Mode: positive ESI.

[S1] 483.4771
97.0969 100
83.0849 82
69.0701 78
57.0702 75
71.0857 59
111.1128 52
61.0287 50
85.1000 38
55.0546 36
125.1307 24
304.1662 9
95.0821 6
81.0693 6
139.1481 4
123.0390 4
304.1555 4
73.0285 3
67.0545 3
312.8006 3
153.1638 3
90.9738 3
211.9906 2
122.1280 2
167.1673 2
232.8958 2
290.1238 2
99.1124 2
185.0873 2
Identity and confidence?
Likely formula C31H62O3 ([M+H]+, ion C31H63O3+). Class: Fatty Acyls. Confidence 0.84. Retention time: 23.5 min.
Peak formulas, by exact mass: 139.1481 C10H19+ | 85.1000 C6H13+ | 83.0849 C6H11+ | 81.0693 C6H9+ | 71.0857 C5H11+ | 69.0701 C5H9+ | 61.0287 C2H5O2+ | 57.0702 C4H9+ | 55.0546 C4H7+
Structure candidates for C31H62O3 [M+H]+, most likely first: 14% CC(=O)OCCCCCCCCCCCCCCCCCCCCCCCCCCCCCO (in silico) | 4% 3-hydroxy-2,4-dimethylheptacosyl acetate, CCCCCCCCCCCCCCCCCCCCCCCC(C)C(O)C(C)COC(C)=O | 82% other

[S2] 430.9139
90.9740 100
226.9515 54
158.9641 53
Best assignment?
Reads as salt cluster ion (C6H6O12Na7+). Confidence 0.84. Retention time: 23.5 min.

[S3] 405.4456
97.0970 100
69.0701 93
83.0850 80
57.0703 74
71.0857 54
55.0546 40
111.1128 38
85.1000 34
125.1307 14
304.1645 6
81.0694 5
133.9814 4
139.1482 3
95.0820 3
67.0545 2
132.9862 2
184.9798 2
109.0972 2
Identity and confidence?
Low-mass fragments fit 83.0850 C6H11+, 81.0694 C6H9+, 71.0857 C5H11+, 69.0701 C5H9+. No formula scored well. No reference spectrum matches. Retention time: 23.5 min.

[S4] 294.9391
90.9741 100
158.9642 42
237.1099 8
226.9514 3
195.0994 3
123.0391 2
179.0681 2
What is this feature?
Reads as inorganic or metal-containing ion. Confidence 0.80. Retention time: 23.5 min.

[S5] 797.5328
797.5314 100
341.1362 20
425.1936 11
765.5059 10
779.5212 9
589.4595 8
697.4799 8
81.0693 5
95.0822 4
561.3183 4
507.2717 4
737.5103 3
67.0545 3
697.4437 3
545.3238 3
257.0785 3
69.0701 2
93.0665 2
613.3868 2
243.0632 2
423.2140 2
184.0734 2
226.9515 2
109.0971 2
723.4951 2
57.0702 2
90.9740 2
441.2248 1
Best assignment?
Precursor loses C2H4O2 to 737.5103. Low-mass fragments fit 81.0693 C6H9+, 69.0701 C5H9+. No formula scored well. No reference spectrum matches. Retention time: 23.5 min.

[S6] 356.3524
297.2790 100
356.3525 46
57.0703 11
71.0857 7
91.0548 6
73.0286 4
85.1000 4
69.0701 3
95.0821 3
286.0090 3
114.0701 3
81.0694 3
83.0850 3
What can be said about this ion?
Ion formula C22H46NO2+; adduct and structure open. Retention time: 23.5 min.

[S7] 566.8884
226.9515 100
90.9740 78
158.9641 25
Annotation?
Reads as inorganic or metal-containing ion. Confidence 0.80. Retention time: 23.5 min.

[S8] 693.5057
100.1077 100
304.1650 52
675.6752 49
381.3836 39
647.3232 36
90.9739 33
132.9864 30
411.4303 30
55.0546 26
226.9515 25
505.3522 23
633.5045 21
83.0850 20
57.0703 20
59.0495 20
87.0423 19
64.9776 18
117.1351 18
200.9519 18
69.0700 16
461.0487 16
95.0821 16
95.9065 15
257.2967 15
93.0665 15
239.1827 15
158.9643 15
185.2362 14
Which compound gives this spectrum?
Best ion formula, uncertain: C39H74KO7+. Another ion of the same compound would help confirm this. Retention time: 23.5 min.

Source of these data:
Sample origin: Caenorhabditis elegans
Instrument: Q Exactive HF
Material: spent medium (exo-metabolome)
Genotype: cest-33 mutant
Method: positive ion mode
Project: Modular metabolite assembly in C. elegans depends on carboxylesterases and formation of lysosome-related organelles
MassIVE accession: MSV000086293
